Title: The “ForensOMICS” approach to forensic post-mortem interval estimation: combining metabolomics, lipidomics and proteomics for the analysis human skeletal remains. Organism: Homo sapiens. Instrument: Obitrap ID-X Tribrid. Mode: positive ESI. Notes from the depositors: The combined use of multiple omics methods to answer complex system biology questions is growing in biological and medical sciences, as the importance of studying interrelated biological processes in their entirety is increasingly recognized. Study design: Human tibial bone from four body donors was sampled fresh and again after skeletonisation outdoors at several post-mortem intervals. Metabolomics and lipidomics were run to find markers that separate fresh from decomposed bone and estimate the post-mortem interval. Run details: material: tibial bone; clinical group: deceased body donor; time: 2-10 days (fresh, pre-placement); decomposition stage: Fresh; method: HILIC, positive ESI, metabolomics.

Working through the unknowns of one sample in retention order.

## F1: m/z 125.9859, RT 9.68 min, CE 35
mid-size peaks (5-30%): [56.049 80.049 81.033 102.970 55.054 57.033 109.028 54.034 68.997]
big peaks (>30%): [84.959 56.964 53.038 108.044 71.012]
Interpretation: No confident formula. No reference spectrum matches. The spectrum may be mixed.

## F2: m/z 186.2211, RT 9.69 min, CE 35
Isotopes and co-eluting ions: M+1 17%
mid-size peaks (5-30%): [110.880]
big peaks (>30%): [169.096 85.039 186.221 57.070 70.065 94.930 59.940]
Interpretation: Tentative composition C12H28N+. Some main peaks are unassigned, so the spectrum may be mixed.

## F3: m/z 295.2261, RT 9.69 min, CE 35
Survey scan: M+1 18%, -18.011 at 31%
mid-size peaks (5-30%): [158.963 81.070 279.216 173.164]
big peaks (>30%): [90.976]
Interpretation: Ion formula C18H31O3+; adduct and structure open. This scan alone may not settle the call. Some main peaks are unassigned, so the spectrum may be mixed.

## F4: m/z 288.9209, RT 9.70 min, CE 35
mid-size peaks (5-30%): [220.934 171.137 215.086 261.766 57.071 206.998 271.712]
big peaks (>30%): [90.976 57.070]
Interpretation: No confident formula. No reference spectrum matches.

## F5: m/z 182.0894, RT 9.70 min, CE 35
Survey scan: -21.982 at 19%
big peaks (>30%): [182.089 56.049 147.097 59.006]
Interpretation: Tentative composition C6H13N3NaO2+. This ion alone may not settle the call.

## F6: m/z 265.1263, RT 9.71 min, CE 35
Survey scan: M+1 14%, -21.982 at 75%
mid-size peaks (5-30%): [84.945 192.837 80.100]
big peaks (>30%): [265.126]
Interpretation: Tentative composition C10H18N4NaO3+. This scan alone may not settle the call.

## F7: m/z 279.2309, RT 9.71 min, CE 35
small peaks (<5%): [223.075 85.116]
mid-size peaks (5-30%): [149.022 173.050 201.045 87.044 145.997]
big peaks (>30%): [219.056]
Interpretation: Ion formula C18H31O2+; adduct and structure open. This ion alone may not settle the call. The spectrum may be mixed.

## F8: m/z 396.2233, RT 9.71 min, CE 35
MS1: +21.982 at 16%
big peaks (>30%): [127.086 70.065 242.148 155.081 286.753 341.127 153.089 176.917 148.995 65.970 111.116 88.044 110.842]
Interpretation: C18H30N5O5+; most likely C18H29N5O5 as [M+H]+. No structure assigned. This scan alone may not settle the call.
Candidates for C18H29N5O5 [M+H]+, with the chance of each: NCC(=O)N1CCCC1C(=O)N1CC(O)CC1C(=O)NCC(=O)N1CCCC1 (in silico) 0.12; none of these 0.88
Peaks: m/z 242.148 C11H20N3O3+; m/z 155.081 C7H11N2O2+; m/z 153.089 C7H11N3O+•; m/z 127.086 C6H11N2O+; m/z 111.116 C8H15+; m/z 70.065 C4H8N+
